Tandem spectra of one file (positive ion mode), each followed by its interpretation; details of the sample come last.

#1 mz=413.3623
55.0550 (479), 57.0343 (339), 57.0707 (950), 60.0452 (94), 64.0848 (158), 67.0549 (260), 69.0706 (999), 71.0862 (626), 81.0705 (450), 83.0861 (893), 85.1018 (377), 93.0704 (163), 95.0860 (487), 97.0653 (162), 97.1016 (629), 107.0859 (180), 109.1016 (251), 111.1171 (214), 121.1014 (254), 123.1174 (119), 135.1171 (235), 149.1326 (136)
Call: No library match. No confident formula. Fragments with one fitting formula: 149.1326 C11H17+, 135.1171 C10H15+, 123.1174 C9H15+, 111.1171 C8H15+, 109.1016 C8H13+, 107.0859 C8H11+, 97.1016 C7H13+, 97.0653 C6H9O+, 95.0860 C7H11+, 93.0704 C7H9+, 85.1018 C6H13+, 83.0861 C6H11+, 81.0705 C6H9+, 71.0862 C5H11+, 69.0706 C5H9+, 67.0549 C5H7+. It comes off at 7.3 min.

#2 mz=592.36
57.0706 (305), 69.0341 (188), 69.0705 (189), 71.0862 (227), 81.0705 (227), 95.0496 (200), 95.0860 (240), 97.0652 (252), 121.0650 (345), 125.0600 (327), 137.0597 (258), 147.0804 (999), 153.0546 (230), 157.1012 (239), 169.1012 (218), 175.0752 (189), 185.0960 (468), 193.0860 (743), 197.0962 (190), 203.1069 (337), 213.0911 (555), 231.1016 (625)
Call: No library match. No confident formula. Fragments with one fitting formula: 169.1012 C13H13+, 157.1012 C12H13+, 153.0546 C8H9O3+, 125.0600 C7H9O2+, 121.0650 C8H9O+, 97.0652 C6H9O+, 95.0860 C7H11+, 95.0496 C6H7O+, 81.0705 C6H9+, 71.0862 C5H11+, 69.0705 C5H9+, 69.0341 C4H5O+. It comes off at 7.3 min.

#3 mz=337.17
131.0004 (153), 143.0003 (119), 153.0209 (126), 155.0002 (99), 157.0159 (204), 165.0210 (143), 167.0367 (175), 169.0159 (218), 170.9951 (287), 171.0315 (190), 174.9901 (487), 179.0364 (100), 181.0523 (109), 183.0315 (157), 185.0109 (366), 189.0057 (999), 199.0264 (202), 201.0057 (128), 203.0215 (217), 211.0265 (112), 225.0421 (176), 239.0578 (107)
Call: Probably not a sample metabolite as such: nickel adduct ion, NiC15H35O2S+. Estimated probability 0.66. It comes off at 7.3 min.

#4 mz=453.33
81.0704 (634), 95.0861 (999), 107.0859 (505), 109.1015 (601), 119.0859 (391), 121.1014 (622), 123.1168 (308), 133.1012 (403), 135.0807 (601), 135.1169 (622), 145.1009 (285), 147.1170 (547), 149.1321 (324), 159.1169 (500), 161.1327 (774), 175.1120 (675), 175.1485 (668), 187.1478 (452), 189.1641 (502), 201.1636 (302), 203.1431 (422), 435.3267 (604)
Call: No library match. No confident formula. Fragments with one fitting formula: 161.1327 C12H17+, 159.1169 C12H15+, 149.1321 C11H17+, 147.1170 C11H15+, 145.1009 C11H13+, 135.1169 C10H15+, 135.0807 C9H11O+, 133.1012 C10H13+, 123.1168 C9H15+, 119.0859 C9H11+, 109.1015 C8H13+, 107.0859 C8H11+, 95.0861 C7H11+, 81.0704 C6H9+. It comes off at 7.3 min.

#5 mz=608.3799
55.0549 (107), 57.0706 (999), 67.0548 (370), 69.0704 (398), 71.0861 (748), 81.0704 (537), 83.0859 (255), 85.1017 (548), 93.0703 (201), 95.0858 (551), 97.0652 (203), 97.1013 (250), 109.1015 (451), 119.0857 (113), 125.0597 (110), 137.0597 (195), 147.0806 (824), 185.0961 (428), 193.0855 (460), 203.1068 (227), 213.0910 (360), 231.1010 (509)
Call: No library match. No confident formula. Fragments with one fitting formula: 125.0597 C7H9O2+, 119.0857 C9H11+, 109.1015 C8H13+, 97.1013 C7H13+, 97.0652 C6H9O+, 95.0858 C7H11+, 93.0703 C7H9+, 85.1017 C6H13+, 83.0859 C6H11+, 81.0704 C6H9+, 71.0861 C5H11+, 69.0704 C5H9+, 67.0548 C5H7+, 55.0549 C4H7+. It comes off at 7.3 min.

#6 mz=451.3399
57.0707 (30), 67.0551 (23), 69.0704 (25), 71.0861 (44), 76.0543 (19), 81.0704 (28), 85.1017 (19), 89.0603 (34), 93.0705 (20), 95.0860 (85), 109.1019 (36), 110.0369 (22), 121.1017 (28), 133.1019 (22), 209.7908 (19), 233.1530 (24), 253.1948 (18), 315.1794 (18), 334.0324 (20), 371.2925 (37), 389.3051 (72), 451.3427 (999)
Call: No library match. No confident formula. Fragments with one fitting formula: 133.1019 C10H13+, 109.1019 C8H13+, 95.0860 C7H11+, 93.0705 C7H9+, 89.0603 C4H9O2+, 85.1017 C6H13+, 81.0704 C6H9+, 71.0861 C5H11+, 69.0704 C5H9+. It comes off at 7.3 min.

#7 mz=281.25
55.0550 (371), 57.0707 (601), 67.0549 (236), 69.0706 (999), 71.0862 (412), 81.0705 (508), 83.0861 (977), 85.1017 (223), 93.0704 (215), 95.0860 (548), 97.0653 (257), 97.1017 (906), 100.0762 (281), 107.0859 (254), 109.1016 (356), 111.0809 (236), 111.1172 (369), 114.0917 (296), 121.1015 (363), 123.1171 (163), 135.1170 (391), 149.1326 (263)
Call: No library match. No confident formula. Fragments with one fitting formula: 97.0653 C6H9O+, 95.0860 C7H11+, 93.0704 C7H9+, 85.1017 C6H13+, 83.0861 C6H11+, 81.0705 C6H9+, 71.0862 C5H11+, 69.0706 C5H9+, 67.0549 C5H7+. It comes off at 7.3 min.

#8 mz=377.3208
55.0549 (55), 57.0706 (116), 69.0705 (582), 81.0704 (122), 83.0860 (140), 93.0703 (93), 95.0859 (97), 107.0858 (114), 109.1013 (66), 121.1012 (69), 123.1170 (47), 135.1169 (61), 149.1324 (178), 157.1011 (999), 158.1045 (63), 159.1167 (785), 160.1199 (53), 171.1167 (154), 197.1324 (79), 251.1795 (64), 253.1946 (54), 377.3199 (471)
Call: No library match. No confident formula. Fragments with one fitting formula: 171.1167 C13H15+, 159.1167 C12H15+, 157.1011 C12H13+, 149.1324 C11H17+, 135.1169 C10H15+, 109.1013 C8H13+, 107.0858 C8H11+, 95.0859 C7H11+, 93.0703 C7H9+, 83.0860 C6H11+, 81.0704 C6H9+, 69.0705 C5H9+, 57.0706 C4H9+, 55.0549 C4H7+. It comes off at 7.4 min.

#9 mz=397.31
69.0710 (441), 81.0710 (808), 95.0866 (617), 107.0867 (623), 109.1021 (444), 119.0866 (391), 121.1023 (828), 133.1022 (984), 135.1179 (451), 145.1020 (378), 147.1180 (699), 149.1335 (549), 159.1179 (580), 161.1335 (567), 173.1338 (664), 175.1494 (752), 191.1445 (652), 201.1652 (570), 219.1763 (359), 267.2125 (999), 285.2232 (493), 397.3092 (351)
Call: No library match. No confident formula. Fragments with one fitting formula: 145.1020 C11H13+. It comes off at 7.4 min.

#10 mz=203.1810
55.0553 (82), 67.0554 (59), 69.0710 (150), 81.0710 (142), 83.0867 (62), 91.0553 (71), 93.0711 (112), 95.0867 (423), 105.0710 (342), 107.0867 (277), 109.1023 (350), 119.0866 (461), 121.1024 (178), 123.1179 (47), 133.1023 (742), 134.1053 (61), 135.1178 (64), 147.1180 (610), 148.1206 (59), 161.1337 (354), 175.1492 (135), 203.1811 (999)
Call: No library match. No confident formula. It comes off at 7.4 min.

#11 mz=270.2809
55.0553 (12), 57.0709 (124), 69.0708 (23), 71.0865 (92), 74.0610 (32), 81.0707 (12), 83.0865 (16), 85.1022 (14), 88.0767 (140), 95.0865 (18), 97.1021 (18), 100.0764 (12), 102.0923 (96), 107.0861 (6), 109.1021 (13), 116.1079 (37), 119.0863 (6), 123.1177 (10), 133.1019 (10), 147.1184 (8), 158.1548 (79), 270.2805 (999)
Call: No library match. No confident formula. Fragments with one fitting formula: 158.1548 C9H20NO+, 100.0764 C5H10NO+. It comes off at 7.4 min.

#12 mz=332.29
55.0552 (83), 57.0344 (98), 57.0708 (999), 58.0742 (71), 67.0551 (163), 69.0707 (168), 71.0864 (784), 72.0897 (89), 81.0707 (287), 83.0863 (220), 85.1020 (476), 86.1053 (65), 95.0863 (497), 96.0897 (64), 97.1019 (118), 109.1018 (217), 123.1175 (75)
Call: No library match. No confident formula. Fragments with one fitting formula: 123.1175 C9H15+, 109.1018 C8H13+, 97.1019 C7H13+, 95.0863 C7H11+, 83.0863 C6H11+. It comes off at 7.4 min.

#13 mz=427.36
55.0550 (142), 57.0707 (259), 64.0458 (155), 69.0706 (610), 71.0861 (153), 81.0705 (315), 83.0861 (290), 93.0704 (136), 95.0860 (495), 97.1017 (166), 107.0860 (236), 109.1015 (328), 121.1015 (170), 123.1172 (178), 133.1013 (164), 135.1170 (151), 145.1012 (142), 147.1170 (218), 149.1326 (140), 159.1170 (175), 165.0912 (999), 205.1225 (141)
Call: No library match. No confident formula. Fragments with one fitting formula: 159.1170 C12H15+, 149.1326 C11H17+, 147.1170 C11H15+, 145.1012 C11H13+, 135.1170 C10H15+, 133.1013 C10H13+, 123.1172 C9H15+, 109.1015 C8H13+, 107.0860 C8H11+, 97.1017 C7H13+, 95.0860 C7H11+, 93.0704 C7H9+, 83.0861 C6H11+, 81.0705 C6H9+, 71.0861 C5H11+, 69.0706 C5H9+. It comes off at 7.4 min.

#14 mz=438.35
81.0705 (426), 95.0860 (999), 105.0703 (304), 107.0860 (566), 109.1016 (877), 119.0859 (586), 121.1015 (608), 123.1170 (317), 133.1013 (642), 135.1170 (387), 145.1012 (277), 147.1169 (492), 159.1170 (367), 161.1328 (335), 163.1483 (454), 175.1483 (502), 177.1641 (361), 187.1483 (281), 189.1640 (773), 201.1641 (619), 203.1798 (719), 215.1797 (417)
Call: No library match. No confident formula. Fragments with one fitting formula: 163.1483 C12H19+, 161.1328 C12H17+, 159.1170 C12H15+, 147.1169 C11H15+, 145.1012 C11H13+, 135.1170 C10H15+, 133.1013 C10H13+, 123.1170 C9H15+, 119.0859 C9H11+, 109.1016 C8H13+, 107.0860 C8H11+, 105.0703 C8H9+, 95.0860 C7H11+, 81.0705 C6H9+. It comes off at 7.4 min.

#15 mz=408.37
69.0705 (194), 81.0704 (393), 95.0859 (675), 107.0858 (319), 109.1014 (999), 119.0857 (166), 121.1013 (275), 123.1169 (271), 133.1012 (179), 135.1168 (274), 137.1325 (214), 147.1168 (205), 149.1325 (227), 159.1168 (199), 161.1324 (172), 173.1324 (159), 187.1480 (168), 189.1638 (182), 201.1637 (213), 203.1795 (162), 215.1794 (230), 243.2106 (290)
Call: Best ion formula, uncertain: C30H47+. The selected precursor is its M+1 isotope peak. Estimated probability 0.86. It comes off at 7.4 min.

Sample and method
Sample origin: Euphorbiaceae
Instrument: Q-Exactive Plus
Preparation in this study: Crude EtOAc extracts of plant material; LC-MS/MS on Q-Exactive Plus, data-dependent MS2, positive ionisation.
Extract: ethyl acetate
Setting: New Caledonia
Material: plant crude extract
Method: Q-Exactive Plus, ddMS2, positive mode
Project: New Caledonian Euphorbiaceae part2
MassIVE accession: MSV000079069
